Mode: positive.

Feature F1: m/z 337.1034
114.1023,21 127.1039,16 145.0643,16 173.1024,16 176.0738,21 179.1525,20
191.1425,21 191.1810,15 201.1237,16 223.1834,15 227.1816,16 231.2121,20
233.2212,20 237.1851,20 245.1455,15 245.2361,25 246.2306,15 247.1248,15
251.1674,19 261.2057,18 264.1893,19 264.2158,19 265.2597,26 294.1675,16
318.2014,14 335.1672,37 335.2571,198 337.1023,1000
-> Tentative composition C18H18NaO5+. This ion alone may not settle the call. Elutes at 443 s.

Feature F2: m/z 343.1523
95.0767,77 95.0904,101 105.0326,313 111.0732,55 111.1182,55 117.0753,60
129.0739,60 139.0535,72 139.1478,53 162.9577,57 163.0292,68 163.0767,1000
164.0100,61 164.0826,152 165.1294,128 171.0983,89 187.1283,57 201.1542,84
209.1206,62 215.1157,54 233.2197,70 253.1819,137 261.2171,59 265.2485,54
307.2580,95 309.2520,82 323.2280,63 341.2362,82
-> [M+H]+ of C20H22O5; probably Di(propylene glycol) dibenzoate, CC(COCC(C)OC(=O)c1ccccc1)OC(=O)c1ccccc1 or a near isomer. Elutes at 444 s.
Annotated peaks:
105.0326: C7H5O+
111.1182: C8H15+
139.0535: C11H7+
163.0767: C10H11O2+
Possible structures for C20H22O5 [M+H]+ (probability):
0.49 Di(propylene glycol) dibenzoate, CC(COCC(C)OC(=O)c1ccccc1)OC(=O)c1ccccc1
0.06 3-(3-benzoyloxypropoxy)propyl benzoate, O=C(OCCCOCCCOC(=O)c1ccccc1)c1ccccc1
0.06 2-(2-benzoyloxypropoxy)propyl benzoate, CC(COC(=O)c1ccccc1)OCC(C)OC(=O)c1ccccc1
0.39 none of these

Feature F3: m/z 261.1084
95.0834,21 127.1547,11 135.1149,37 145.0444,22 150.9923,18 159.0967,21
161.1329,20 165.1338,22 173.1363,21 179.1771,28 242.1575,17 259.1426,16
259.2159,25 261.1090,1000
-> Composition C13H18NaO4+; not identified further. This ion alone may not settle the call. Elutes at 445 s.

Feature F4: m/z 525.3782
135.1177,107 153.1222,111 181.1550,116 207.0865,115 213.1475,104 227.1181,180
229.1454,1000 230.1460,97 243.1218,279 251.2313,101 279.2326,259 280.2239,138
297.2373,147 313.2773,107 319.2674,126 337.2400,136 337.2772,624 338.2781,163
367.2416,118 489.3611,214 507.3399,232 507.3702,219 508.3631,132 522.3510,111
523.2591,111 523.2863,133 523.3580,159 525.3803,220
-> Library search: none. Formula: undetermined. Precursor loses H2O to 507.3702, 2 H2O to 489.3611. Small ions: 135.1177 C10H15+. Elutes at 445 s.

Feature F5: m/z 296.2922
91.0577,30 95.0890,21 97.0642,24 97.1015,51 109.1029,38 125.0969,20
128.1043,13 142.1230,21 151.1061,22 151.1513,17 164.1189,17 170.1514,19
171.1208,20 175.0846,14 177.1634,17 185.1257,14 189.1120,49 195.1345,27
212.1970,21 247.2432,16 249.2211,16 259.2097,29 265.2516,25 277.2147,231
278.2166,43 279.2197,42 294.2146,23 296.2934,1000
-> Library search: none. Formula: undetermined. Precursor loses CH5N to 265.2516. Small ions: 97.1015 C7H13+. Elutes at 448 s.

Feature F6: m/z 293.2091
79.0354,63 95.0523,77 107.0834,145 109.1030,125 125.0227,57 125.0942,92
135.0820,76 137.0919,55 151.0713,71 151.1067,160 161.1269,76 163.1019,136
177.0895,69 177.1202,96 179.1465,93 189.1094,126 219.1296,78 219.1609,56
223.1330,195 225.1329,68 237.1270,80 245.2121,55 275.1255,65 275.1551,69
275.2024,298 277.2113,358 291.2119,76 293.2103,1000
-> Tentative composition C18H29O3+. Elutes at 448 s.

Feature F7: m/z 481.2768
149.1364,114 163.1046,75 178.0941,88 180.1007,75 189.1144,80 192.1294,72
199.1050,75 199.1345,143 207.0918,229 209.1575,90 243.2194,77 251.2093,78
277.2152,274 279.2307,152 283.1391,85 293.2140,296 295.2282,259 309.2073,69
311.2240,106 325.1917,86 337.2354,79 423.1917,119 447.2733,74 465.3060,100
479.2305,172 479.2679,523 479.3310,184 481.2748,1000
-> Tentative composition C24H42NaO8+. This ion alone may not settle the call. Elutes at 449 s.

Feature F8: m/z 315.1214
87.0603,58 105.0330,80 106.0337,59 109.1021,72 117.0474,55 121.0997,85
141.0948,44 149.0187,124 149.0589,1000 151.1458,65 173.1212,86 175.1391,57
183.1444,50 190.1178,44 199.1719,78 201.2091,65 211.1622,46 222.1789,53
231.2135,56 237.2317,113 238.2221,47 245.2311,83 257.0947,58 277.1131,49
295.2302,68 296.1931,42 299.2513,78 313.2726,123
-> Tentative composition C18H19O5+. Elutes at 451 s.
Annotated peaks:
105.0330: C7H5O+
109.1021: C8H13+
121.0997: C9H13+
149.0589: C9H9O2+
Possible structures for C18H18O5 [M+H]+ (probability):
0.43 Diethylene glycol dibenzoate, O=C(OCCOCCOC(=O)c1ccccc1)c1ccccc1
0.57 none of these

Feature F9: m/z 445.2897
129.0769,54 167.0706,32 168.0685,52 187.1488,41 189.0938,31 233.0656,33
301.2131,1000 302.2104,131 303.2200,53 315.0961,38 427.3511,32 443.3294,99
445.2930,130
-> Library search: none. Formula candidates: C22H41N2O7+ (72% of fragment height). Elutes at 452 s.

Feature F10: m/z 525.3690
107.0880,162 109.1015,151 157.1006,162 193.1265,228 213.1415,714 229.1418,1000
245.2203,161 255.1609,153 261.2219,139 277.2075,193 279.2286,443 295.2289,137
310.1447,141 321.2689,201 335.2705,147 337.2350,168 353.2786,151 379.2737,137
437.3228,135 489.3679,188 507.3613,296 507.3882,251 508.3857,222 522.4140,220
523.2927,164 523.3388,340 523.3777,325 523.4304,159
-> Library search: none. Formula: undetermined. Precursor loses H2O to 507.3613. Elutes at 453 s.

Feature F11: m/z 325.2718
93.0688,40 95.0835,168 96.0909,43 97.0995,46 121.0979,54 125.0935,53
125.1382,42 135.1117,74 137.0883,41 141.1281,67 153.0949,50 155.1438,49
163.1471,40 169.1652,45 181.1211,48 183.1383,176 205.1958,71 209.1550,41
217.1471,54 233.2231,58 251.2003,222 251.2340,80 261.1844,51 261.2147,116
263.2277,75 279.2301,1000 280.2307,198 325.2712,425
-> Tentative composition C20H37O3+. A better scan would help confirm this. Elutes at 453 s.
Annotated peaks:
97.0995: C7H13+
141.1281: C9H17O+
155.1438: C10H19O+
163.1471: C12H19+
181.1211: C11H17O2+
183.1383: C11H19O2+
205.1958: C15H25+
209.1550: C13H21O2+
251.2003: C16H27O2+ loss of C4H10O
279.2301: C18H31O2+ loss of C2H6O
325.2712: precursor

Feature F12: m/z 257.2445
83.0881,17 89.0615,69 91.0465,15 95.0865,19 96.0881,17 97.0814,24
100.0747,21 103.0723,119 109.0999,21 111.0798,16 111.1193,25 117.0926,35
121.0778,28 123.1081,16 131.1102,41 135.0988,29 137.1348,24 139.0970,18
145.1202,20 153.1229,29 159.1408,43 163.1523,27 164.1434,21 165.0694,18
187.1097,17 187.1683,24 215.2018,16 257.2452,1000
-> Composition C16H33O2+; not identified further. A better scan would help confirm this. Elutes at 455 s.

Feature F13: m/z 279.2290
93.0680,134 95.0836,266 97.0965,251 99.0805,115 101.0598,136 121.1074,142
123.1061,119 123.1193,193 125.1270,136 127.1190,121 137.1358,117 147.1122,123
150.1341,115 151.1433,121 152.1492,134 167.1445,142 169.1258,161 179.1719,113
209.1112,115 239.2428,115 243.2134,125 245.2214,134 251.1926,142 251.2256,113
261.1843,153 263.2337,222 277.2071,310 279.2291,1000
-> Tentative composition C18H31O2+. A better scan would help confirm this. Some main peaks are unassigned, so the spectrum may be mixed. Elutes at 455 s.

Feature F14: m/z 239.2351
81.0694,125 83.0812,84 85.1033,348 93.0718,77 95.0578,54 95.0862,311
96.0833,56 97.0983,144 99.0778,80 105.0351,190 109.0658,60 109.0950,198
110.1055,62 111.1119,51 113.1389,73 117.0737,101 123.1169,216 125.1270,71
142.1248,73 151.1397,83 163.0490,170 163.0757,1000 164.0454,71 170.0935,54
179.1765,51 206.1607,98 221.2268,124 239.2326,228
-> Tentative composition C16H31O+. Some main peaks are unassigned, so the spectrum may be mixed. Elutes at 456 s.

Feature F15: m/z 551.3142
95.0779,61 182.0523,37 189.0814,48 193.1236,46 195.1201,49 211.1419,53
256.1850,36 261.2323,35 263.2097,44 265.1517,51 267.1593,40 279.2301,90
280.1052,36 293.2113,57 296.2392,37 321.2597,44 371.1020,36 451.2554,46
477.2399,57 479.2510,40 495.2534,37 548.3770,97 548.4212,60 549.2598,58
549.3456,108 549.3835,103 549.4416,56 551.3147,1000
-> Tentative composition C28H48NaO9+. This ion alone may not settle the call. Elutes at 458 s.

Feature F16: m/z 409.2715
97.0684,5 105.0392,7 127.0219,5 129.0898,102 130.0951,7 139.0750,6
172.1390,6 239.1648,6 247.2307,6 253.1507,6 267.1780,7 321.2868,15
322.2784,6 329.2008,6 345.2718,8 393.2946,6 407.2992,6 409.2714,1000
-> Tentative composition C25H38NaO3+. This ion alone may not settle the call. Elutes at 458 s.
Annotated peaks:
129.0898: C7H13O2+
139.0750: C8H11O2+
239.1648: C14H23O3+
409.2714: precursor

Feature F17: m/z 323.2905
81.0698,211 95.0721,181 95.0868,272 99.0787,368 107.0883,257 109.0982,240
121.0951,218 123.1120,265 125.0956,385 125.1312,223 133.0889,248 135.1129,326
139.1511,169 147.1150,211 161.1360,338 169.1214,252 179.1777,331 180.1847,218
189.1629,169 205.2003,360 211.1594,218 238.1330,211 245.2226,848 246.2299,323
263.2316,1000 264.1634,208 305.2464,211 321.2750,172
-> Tentative composition C21H39O2+. A better scan would help confirm this. Some main peaks are unassigned, so the spectrum may be mixed. Elutes at 460 s.

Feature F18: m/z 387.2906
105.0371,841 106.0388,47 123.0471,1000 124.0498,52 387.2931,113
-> Tentative composition C23H40NaO3+. This ion alone may not settle the call. Some main peaks are unassigned, so the spectrum may be mixed. Elutes at 460 s.

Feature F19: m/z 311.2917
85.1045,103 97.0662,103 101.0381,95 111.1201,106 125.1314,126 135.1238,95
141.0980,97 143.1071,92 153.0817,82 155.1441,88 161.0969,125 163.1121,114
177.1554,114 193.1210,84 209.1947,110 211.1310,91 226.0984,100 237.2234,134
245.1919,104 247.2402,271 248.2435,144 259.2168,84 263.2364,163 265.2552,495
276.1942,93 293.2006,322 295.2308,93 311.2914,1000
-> Tentative composition C20H39O2+. A better scan would help confirm this. Elutes at 460 s.

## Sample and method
Sample origin: Homo sapiens
MS platform: maXis
Preparation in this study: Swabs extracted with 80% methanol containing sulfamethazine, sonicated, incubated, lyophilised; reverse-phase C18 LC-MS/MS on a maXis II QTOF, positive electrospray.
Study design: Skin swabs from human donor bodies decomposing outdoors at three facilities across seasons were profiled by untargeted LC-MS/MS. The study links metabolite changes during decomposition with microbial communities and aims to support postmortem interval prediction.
Extract: 80% methanol
Material: skin swab
Method: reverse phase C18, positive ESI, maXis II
Treatment: decomposition of donor body outdoors
Clinical group: deceased
Title: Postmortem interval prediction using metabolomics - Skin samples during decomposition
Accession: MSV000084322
